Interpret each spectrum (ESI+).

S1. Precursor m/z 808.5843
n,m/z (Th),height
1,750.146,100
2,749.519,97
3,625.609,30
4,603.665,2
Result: Best ion formula, uncertain: C44H84NNaO8P+. This scan alone may not settle the call. Some main peaks are unassigned, so the spectrum may be mixed. RT 1252 s.

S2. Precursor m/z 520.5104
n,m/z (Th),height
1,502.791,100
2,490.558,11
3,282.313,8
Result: Best ion formula, uncertain: C34H66NO2+. Some main peaks are unassigned, so the spectrum may be mixed. RT 1255 s.

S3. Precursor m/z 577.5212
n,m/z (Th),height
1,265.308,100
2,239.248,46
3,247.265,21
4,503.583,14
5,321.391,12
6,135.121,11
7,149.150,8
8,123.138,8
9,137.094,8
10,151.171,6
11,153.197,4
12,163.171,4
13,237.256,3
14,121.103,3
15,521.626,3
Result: Best ion formula, uncertain: C37H69O4+. This scan alone may not settle the call. Some main peaks are unassigned, so the spectrum may be mixed. RT 1258 s.

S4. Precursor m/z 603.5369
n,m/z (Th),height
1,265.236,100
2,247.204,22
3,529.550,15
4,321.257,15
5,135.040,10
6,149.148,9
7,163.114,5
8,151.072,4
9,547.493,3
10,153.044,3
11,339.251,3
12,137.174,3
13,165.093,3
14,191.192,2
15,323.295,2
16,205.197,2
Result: Best ion formula, uncertain: C39H71O4+. Some main peaks are unassigned, so the spectrum may be mixed. RT 1276 s.

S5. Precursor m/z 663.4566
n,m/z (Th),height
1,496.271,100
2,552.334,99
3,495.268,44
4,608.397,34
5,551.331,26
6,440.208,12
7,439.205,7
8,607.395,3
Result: Likely Tris(2,4-di-tert-butylphenyl)phosphate, CC(C)(C)c1ccc(OP(=O)(Oc2ccc(C(C)(C)C)cc2C(C)(C)C)Oc2ccc(C(C)(C)C)cc2C(C)(C)C)c(C(C)(C)C)c1 (C42H63O4P, [M+H]+). RT 1277 s.

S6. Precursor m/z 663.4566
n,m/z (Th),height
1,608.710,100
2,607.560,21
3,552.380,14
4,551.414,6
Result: The ion is C42H64O4P+. This scan alone may not settle the call. Some main peaks are unassigned, so the spectrum may be mixed. RT 1278 s.

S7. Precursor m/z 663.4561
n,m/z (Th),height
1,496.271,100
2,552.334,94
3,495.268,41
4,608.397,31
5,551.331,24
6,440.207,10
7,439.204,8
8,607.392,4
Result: Likely Tris(2,4-di-tert-butylphenyl)phosphate, CC(C)(C)c1ccc(OP(=O)(Oc2ccc(C(C)(C)C)cc2C(C)(C)C)Oc2ccc(C(C)(C)C)cc2C(C)(C)C)c(C(C)(C)C)c1 (C42H63O4P, [M+H]+). RT 1286 s.

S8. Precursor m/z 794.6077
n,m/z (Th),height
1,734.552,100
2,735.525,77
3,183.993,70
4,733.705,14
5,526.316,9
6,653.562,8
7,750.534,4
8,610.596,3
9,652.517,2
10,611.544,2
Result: Best ion formula, uncertain: C46H85NO7P+. Class: Glycerophospholipids. This scan alone may not settle the call. RT 1300 s.
Peaks:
  183.993 C7H5O4P+•
  734.552 C43H77NO6P+ (loss of C3H8O)

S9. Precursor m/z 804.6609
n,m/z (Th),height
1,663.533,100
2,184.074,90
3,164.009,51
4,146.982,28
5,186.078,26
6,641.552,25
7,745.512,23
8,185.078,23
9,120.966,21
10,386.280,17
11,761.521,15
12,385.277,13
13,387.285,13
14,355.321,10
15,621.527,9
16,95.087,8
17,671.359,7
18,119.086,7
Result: Fragments with one fitting formula: 119.086 C9H11+. RT 1301 s.

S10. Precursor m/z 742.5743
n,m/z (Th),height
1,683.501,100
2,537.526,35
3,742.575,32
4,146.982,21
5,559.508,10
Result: Likely formula C40H82NO7P ([M+Na]+, ion C40H82NNaO7P+). RT 1303 s.
Peaks:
  146.982 C2H5NaO4P+
  537.526 C35H69O3+
  559.508 C35H68NaO3+
  683.501 C37H73NaO7P+ (loss of C3H9N)
  742.575 C40H82NNaO7P+ (precursor)

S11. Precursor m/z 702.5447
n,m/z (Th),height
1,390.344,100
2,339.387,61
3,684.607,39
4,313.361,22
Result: The ion is C39H77NO7P+. This scan alone may not settle the call. RT 1308 s.

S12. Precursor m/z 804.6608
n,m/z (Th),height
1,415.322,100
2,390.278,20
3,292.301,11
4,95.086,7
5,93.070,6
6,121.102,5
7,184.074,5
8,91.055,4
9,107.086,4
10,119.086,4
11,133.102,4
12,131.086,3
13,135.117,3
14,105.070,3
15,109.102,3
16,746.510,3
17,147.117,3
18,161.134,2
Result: Fragments with one fitting formula: 121.102 C9H13+, 95.086 C7H11+, 93.070 C7H9+. RT 1310 s.

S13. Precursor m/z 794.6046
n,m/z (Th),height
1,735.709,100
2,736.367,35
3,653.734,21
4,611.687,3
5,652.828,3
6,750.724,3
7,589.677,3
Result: The ion is C44H86NNaO7P+. This scan alone may not settle the call. Some main peaks are unassigned, so the spectrum may be mixed. RT 1310 s.

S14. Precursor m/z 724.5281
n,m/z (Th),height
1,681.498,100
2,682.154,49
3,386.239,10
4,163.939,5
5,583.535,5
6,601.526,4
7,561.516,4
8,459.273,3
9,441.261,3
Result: The ion is C39H76NNaO7P+. This scan alone may not settle the call. Some main peaks are unassigned, so the spectrum may be mixed. RT 1311 s.

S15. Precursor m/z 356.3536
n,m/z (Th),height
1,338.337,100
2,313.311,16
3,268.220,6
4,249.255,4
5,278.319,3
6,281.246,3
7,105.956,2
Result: The ion is C22H46NO2+. Some main peaks are unassigned, so the spectrum may be mixed. RT 1312 s.

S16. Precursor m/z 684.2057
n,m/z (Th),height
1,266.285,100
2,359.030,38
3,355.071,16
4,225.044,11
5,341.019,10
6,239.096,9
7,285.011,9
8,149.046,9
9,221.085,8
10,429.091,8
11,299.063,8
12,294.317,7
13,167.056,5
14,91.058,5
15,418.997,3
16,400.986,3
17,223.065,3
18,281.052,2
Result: Reads as siloxane background ion. RT 1315 s.

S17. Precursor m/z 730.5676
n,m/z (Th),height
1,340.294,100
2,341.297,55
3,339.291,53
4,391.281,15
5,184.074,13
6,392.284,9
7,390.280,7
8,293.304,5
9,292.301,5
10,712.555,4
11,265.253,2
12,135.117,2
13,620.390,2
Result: Best ion formula, uncertain: C41H79NO7P+. The selected precursor is its M+2 isotope peak. RT 1319 s.

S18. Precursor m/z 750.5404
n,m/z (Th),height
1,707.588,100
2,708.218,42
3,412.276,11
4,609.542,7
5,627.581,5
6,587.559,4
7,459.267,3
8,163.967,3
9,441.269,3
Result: Best ion formula, uncertain: C41H78NNaO7P+. This ion alone may not settle the call. Some main peaks are unassigned, so the spectrum may be mixed. RT 1319 s.

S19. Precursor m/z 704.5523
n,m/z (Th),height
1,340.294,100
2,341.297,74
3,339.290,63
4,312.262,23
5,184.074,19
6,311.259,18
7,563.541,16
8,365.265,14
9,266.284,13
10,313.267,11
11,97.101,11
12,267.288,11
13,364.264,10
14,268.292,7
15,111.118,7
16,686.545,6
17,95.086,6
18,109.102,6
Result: Fragments with one fitting formula: 111.118 C8H15+, 109.102 C8H13+, 97.101 C7H13+, 95.086 C7H11+. RT 1320 s.

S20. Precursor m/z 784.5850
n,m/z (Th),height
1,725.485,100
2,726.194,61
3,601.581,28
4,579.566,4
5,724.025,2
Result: Best ion formula, uncertain: C42H84NNaO8P+. This scan alone may not settle the call. Some main peaks are unassigned, so the spectrum may be mixed. RT 1326 s.

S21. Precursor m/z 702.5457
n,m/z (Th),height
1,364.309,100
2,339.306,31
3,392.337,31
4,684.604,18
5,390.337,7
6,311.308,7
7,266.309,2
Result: The ion is C39H77NO7P+. This scan alone may not settle the call. RT 1326 s.

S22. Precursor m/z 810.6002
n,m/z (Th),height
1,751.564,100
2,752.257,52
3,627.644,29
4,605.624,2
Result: The ion is C44H86NNaO8P+. This scan alone may not settle the call. RT 1328 s.
Peaks:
  627.644 C42H84NaO+
  751.564 C42H81NaO7P+ (loss of C2H5NO)

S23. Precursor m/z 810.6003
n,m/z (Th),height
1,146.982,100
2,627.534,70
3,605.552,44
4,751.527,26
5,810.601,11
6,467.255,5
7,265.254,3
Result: The ion is C44H86NNaO8P+. This scan alone may not settle the call. RT 1336 s.
Peaks:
  146.982 C2H5NaO4P+
  467.255 C23H41NaO6P+
  605.552 C39H73O4+
  627.534 C39H72NaO4+
  751.527 C41H77NaO8P+ (loss of C3H9N)
  810.601 C44H86NNaO8P+ (precursor)

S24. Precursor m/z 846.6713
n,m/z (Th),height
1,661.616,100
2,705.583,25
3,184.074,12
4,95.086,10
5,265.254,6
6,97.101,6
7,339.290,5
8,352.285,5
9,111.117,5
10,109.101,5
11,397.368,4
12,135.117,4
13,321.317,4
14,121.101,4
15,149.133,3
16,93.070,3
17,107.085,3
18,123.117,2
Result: Fragments with one fitting formula: 97.101 C7H13+, 95.086 C7H11+. RT 1338 s.

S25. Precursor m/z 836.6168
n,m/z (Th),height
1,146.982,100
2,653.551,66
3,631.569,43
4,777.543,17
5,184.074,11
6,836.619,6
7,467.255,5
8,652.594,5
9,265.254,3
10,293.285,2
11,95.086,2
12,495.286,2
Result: Likely formula C46H88NO8P ([M+Na]+, ion C46H88NNaO8P+). This scan alone may not settle the call. RT 1340 s.
Peaks:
  146.982 C2H5NaO4P+
  467.255 C23H41NaO6P+
  631.569 C41H75O4+
  777.543 C43H79NaO8P+ (loss of C3H9N)
  836.619 C46H88NNaO8P+ (precursor)

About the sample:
Source: Homo sapiens
MS platform: LTQ Orbitrap Velos
Study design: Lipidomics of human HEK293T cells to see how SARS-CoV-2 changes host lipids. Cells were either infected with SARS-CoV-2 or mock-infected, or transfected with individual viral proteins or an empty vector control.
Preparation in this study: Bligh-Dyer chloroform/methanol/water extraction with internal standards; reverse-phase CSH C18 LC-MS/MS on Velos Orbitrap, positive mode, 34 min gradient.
Strain: HEK293T
Treatment: viral protein NSP12 plasmid
Time: 48 h
Material: cells
Study: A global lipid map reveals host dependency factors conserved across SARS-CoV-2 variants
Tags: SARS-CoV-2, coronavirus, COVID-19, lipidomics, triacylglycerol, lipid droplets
